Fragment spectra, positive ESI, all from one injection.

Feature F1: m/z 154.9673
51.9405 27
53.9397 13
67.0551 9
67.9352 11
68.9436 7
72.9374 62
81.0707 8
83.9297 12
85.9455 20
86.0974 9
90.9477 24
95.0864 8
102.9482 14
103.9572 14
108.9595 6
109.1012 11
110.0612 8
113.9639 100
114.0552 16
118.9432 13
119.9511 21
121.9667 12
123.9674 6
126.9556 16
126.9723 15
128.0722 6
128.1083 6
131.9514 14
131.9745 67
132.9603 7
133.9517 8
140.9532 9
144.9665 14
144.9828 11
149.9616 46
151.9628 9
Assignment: Likely inorganic or metal-containing ion. Elutes at 10 s.

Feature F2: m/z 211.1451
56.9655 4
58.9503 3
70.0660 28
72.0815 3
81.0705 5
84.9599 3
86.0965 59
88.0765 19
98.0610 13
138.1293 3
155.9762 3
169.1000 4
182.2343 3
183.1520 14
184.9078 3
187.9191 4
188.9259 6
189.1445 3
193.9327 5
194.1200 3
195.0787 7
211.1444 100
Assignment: Main product ions: 98.0610 C5H8NO+, 88.0765 C4H10NO+, 86.0965 C5H12N+, 81.0705 C6H9+, 72.0815 C4H10N+, 70.0660 C4H8N+. Tentatively Cyclo(proline-leucine), CC(C)CC1NC(=O)C2CCCN2C1=O or a related isomer (C11H18N2O2, [M+H]+). Elutes at 10 s.
Chance of each structure for C11H18N2O2 [M+H]+: 0.32 Cyclo(proline-leucine), CC(C)CC1NC(=O)C2CCCN2C1=O; 0.04 CC(C)CC1C(=O)NC2CCCN2C1=O; 0.64 none of these

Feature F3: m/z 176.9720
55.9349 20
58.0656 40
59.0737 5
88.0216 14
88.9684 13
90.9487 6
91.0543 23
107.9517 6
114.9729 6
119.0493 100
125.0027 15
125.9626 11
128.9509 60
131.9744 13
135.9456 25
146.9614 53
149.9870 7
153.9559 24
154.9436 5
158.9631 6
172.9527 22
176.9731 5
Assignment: Likely inorganic or metal-containing ion. Elutes at 10 s.

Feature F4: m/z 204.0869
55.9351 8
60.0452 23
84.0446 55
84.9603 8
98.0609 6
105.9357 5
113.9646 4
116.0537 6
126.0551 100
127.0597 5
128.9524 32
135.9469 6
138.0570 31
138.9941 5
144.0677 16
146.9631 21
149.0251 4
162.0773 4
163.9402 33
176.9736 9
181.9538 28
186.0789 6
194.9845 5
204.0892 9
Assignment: Main product ions: 126.0551 C6H8NO2+, 98.0609 C5H8NO+, 84.0446 C4H6NO+, 60.0452 C2H6NO+. Tentatively N-acetylglucosamine, CC(=O)NC1C(O)OC(CO)C(O)C1O or a related isomer (C8H15NO6, [M+H-H2O]+). Elutes at 10 s.
Chance of each structure: 0.19 N-acetylglucosamine, CC(=O)NC1C(O)OC(CO)C(O)C1O as [M+H-H2O]+; 0.03 CC1=NC2C(O1)OC(CO)C(O)C2O as [M+H]+; 0.78 none of these

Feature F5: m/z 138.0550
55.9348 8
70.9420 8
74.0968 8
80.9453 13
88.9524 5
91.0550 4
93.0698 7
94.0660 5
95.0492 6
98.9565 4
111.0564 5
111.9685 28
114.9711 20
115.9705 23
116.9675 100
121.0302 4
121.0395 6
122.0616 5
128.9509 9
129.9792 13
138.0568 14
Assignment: Ion formula probably C7H8NO2+. Possibly formed in the source. Some main peaks are unassigned, so the spectrum may be mixed. Elutes at 11 s.

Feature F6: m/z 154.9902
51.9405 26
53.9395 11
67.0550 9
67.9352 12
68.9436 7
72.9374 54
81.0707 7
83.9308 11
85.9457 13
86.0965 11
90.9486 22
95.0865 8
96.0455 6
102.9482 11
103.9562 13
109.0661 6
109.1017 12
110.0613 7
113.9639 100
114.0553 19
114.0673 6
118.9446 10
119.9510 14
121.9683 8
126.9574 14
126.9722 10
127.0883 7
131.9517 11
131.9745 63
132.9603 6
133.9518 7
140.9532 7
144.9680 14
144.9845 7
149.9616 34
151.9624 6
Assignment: Likely inorganic or metal-containing ion. Elutes at 12 s.

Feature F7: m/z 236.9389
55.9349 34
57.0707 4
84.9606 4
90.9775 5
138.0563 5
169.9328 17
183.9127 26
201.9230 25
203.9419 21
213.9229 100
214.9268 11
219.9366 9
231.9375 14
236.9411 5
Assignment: Likely inorganic or metal-containing ion. Elutes at 12 s.

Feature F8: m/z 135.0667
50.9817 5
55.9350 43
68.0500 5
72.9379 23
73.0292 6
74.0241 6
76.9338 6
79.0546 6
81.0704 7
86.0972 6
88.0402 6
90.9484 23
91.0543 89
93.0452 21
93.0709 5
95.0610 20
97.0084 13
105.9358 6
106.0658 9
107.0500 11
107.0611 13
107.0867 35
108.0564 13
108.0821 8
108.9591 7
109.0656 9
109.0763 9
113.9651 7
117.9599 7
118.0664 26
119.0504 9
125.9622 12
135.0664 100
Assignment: Neutral losses: HCN to 108.0564. Low-mass fragments fit 106.0658 C7H8N+, 91.0543 C7H7+, 88.0402 C3H6NO2+, 81.0704 C6H9+, 79.0546 C6H7+, 73.0292 C3H5O2+, 68.0500 C4H6N+. Elutes at 12 s.

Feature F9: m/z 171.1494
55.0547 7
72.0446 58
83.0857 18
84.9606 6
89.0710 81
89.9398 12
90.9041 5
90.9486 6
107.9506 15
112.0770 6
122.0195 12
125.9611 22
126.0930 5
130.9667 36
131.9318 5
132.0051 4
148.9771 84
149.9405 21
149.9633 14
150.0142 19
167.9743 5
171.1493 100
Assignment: Main product ions: 89.0710 C3H9N2O+, 83.0857 C6H11+, 72.0446 C3H6NO+. Ion formula probably C9H19N2O+. Elutes at 13 s.

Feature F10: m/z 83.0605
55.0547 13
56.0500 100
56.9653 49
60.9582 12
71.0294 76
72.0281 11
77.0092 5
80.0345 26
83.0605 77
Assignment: Neutral losses: HCN to 56.0500. Composition C4H7N2+; not identified further. A better scan would help confirm this. Elutes at 14 s.

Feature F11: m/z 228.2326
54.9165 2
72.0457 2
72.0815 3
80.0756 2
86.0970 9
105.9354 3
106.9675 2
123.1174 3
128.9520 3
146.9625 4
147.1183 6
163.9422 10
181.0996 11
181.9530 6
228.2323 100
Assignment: Ion formula probably C14H30NO+. A better scan would help confirm this. Elutes at 15 s.

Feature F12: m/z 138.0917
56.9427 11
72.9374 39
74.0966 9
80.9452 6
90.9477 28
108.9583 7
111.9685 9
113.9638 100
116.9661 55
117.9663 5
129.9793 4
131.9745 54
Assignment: Likely inorganic or metal-containing ion. Elutes at 15 s.

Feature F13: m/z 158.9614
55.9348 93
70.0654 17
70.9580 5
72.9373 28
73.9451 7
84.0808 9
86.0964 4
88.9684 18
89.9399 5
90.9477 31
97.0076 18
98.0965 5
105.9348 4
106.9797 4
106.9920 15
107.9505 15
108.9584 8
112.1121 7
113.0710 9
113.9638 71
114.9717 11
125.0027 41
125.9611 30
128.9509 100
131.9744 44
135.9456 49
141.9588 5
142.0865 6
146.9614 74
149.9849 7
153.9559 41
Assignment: Likely inorganic or metal-containing ion. Elutes at 16 s.

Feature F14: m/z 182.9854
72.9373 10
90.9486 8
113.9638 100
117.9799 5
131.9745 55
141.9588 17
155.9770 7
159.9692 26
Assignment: Likely inorganic or metal-containing ion. Elutes at 17 s.

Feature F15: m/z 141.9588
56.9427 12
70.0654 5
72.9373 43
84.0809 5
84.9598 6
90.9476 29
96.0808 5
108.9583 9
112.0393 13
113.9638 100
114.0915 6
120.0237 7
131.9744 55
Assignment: Likely iron adduct ion: FeC3H4NO2+. Elutes at 17 s.

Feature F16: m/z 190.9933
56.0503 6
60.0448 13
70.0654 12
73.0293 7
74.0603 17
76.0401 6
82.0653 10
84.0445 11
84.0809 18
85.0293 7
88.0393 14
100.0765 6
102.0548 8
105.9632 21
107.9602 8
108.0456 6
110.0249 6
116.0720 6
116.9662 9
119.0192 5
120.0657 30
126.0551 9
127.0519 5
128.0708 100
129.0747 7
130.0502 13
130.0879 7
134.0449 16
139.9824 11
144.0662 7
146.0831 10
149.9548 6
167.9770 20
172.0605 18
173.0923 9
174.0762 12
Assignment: Likely inorganic or metal-containing ion. A better scan would help confirm this. Elutes at 17 s.

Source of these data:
Organism or sample type: Mus musculus
Acquired on: Q-Exactive
Preparation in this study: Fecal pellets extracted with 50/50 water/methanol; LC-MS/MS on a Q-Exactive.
Latitude and longitude as deposited: 32.84 N, 117.26 W
Time: collection 13
Genotype: LDLR knockout
Treatment: room air control
Dose: 8 weeks
Cage: 3
Medium: high-fat diet
Setting: On counter
Extract: 50/50 water/methanol
Material: feces
Study: Mouse Fecal Metabolites
